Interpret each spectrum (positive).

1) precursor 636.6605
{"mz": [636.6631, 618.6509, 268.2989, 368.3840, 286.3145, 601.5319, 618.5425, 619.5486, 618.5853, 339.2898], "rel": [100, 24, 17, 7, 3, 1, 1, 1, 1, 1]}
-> [M+H]+ of C42H85NO2; a weak lead is N-[(2S,3R)-3-hydroxyoctadecan-2-yl]tetracosanamide, CCCCCCCCCCCCCCCCCCCCCCCC(=O)NC(C)C(O)CCCCCCCCCCCCCCC or something close to it. (p = 0.53). Elutes at 563 s.
Possible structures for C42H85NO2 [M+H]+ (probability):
  N-[(2S,3R)-3-hydroxyoctadecan-2-yl]tetracosanamide, CCCCCCCCCCCCCCCCCCCCCCCC(=O)NC(C)C(O)CCCCCCCCCCCCCCC: 0.53
  N-(1-hydroxyoctadecan-2-yl)tetracosanamide, CCCCCCCCCCCCCCCCCCCCCCCC(=O)NC(CO)CCCCCCCCCCCCCCCC: 0.05
  something else: 0.42
Fragment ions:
  268.2989 = C18H38N+
  618.6509 = C42H84NO+ (H2O lost)
  636.6631 = precursor

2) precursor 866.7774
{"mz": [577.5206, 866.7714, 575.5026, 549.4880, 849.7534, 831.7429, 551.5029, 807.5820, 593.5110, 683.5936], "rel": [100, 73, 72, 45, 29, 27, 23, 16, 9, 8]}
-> C53H104NO7+; most likely C53H100O7 as [M+NH4]+. No structure assigned. Likely class: Glycerolipids. (p = 0.97). Elutes at 566 s.
Fragment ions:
  549.4880 = C35H65O4+
  551.5029 = C35H67O4+
  577.5206 = C37H69O4+
  593.5110 = C37H69O5+
  831.7429 = C53H99O6+ (H2O + NH3 lost)
  849.7534 = C53H101O7+ (NH3 lost)
  866.7714 = precursor

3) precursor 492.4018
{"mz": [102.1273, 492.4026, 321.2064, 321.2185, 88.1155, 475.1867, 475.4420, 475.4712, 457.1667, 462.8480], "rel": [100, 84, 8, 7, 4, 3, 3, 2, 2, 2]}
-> Best ion formula, uncertain: C30H54NO4+. A better scan would help confirm this. (p = 0.72). Elutes at 573 s.
Fragment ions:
  321.2064 = C19H29O4+
  492.4026 = precursor

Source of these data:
Organism or sample type: Mus musculus
Treatment: high-fat diet plus streptozotocin
Time: 24 weeks of age
Strain: C57BL/6
Material: sciatic nerve
Title: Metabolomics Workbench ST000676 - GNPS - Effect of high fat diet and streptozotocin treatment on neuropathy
